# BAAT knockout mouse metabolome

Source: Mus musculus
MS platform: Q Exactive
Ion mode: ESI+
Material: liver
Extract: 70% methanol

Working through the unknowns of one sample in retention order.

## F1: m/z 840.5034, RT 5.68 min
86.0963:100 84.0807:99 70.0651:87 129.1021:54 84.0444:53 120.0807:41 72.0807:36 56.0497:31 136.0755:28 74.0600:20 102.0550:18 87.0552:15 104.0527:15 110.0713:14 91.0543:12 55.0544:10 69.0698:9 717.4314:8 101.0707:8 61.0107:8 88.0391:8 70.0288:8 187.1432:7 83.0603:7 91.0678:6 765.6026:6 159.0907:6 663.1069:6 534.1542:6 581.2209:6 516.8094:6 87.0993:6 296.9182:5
Small ions: 136.0755 C8H10NO+, 110.0713 C5H8N3+, 102.0550 C4H8NO2+, 101.0707 C4H9N2O+, 91.0543 C7H7+, 88.0391 C3H6NO2+, 87.0552 C3H7N2O+, 86.0963 C5H12N+, 84.0807 C5H10N+, 84.0444 C4H6NO+, 83.0603 C4H7N2+, 74.0600 C3H8NO+, 72.0807 C4H10N+, 70.0651 C4H8N+, 70.0288 C3H4NO+, 69.0698 C5H9+, 56.0497 C3H6N+, 55.0544 C4H7+. Formula: undetermined. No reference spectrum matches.

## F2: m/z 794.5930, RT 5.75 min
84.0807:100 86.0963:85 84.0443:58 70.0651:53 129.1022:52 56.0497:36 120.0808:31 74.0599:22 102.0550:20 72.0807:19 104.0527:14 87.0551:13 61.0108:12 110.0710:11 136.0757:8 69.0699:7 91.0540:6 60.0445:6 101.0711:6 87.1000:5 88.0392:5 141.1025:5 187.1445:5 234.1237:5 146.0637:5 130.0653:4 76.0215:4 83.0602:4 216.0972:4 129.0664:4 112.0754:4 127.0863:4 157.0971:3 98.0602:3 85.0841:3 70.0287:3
Small ions: 141.1025 C7H13N2O+, 136.0757 C8H10NO+, 110.0710 C5H8N3+, 102.0550 C4H8NO2+, 101.0711 C4H9N2O+, 91.0540 C7H7+, 88.0392 C3H6NO2+, 87.0551 C3H7N2O+, 86.0963 C5H12N+, 84.0807 C5H10N+, 84.0443 C4H6NO+, 74.0599 C3H8NO+, 72.0807 C4H10N+, 70.0651 C4H8N+, 69.0699 C5H9+, 60.0445 C2H6NO+, 56.0497 C3H6N+. Formula: undetermined. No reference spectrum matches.

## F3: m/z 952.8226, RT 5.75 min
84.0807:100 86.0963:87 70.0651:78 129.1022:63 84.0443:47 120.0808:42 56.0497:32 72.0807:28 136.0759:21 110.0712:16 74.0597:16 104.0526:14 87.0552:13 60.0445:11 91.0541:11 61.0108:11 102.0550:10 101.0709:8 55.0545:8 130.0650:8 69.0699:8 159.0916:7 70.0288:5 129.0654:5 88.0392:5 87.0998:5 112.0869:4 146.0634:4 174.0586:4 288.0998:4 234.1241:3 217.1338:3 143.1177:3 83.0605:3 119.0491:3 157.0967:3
Small ions: 159.0916 C10H11N2+, 136.0759 C8H10NO+, 130.0650 C9H8N+, 129.0654 C5H9N2O2+, 110.0712 C5H8N3+, 102.0550 C4H8NO2+, 101.0709 C4H9N2O+, 91.0541 C7H7+, 87.0552 C3H7N2O+, 86.0963 C5H12N+, 84.0807 C5H10N+, 84.0443 C4H6NO+, 74.0597 C3H8NO+, 72.0807 C4H10N+, 70.0651 C4H8N+, 70.0288 C3H4NO+, 69.0699 C5H9+, 60.0445 C2H6NO+, 56.0497 C3H6N+, 55.0545 C4H7+. Formula: undetermined. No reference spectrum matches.

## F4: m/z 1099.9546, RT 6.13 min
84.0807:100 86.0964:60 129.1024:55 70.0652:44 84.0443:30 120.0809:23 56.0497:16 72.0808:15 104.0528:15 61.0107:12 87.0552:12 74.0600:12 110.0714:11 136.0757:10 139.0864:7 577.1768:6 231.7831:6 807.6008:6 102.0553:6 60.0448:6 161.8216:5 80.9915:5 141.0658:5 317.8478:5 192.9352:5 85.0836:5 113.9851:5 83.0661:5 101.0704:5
Small ions: 141.0658 C6H9N2O2+, 139.0864 C7H11N2O+, 136.0757 C8H10NO+, 110.0714 C5H8N3+, 102.0553 C4H8NO2+, 87.0552 C3H7N2O+, 86.0964 C5H12N+, 84.0807 C5H10N+, 84.0443 C4H6NO+, 74.0600 C3H8NO+, 72.0808 C4H10N+, 70.0652 C4H8N+, 60.0448 C2H6NO+, 56.0497 C3H6N+. Formula: undetermined. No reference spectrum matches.

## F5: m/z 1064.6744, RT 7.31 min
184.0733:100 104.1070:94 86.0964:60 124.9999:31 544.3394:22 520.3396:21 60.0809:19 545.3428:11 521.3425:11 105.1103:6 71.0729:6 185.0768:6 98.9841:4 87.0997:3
Small ions: 104.1070 C5H14NO+, 86.0964 C5H12N+, 60.0809 C3H10N+. Formula: undetermined. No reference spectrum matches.
